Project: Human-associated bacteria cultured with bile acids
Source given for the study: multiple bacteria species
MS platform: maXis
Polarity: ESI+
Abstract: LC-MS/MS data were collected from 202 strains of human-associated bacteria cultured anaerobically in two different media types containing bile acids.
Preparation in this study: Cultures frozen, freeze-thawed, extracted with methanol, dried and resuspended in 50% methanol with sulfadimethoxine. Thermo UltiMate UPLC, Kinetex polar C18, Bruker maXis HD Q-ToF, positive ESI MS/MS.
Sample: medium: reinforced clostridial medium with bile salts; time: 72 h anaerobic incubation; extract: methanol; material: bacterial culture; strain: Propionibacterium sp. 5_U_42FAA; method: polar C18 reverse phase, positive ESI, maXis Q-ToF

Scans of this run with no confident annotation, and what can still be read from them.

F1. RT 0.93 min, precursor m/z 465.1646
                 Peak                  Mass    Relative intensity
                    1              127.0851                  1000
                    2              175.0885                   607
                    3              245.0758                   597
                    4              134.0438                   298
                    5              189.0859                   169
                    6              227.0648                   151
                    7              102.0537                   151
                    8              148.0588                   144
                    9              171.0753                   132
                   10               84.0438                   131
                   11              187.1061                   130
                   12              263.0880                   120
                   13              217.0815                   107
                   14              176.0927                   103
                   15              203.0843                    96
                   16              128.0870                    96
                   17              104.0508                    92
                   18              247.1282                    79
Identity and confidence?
C17H29N4O9S+; most likely C17H28N4O9S as [M+H]+. No structure assigned.

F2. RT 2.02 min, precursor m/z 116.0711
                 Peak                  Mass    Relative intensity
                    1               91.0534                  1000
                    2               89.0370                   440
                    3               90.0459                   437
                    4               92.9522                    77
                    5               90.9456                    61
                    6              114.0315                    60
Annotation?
Best ion formula, uncertain: C5H10NO2+. Possibly formed in the source. Some main peaks are unassigned, so the spectrum may be mixed.

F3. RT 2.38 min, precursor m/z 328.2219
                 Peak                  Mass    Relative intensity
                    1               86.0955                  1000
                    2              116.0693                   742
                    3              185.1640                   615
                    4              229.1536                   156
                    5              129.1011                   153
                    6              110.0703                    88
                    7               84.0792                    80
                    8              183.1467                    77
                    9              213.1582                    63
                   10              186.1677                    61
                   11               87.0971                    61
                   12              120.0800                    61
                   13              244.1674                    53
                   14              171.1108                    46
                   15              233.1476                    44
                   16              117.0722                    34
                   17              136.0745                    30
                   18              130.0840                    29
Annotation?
C16H30N3O4+; most likely C16H29N3O4 as [M+H]+. No structure assigned. Class: Carboxylic acids and derivatives. This scan alone may not settle the call.
Chance of each structure for C16H29N3O4 [M+H]+: Val-Leu-Pro, CC(C)CC(NC(=O)C(N)C(C)C)C(=O)N1CCCC1C(=O)O: 23%; Val-Ile-Pro, CCC(C)C(NC(=O)C(N)C(C)C)C(=O)N1CCCC1C(=O)O: 9%; not listed: 68%

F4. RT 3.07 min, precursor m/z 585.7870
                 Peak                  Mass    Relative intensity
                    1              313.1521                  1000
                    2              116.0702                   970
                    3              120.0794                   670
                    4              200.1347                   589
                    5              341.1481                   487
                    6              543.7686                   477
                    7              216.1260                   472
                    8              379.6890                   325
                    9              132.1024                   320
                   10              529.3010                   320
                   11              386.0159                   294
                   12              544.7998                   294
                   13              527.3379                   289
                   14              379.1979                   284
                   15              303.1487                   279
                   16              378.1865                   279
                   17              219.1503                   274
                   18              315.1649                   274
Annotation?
Small ions: 132.1024 C6H14NO2+, 116.0702 C5H10NO2+.
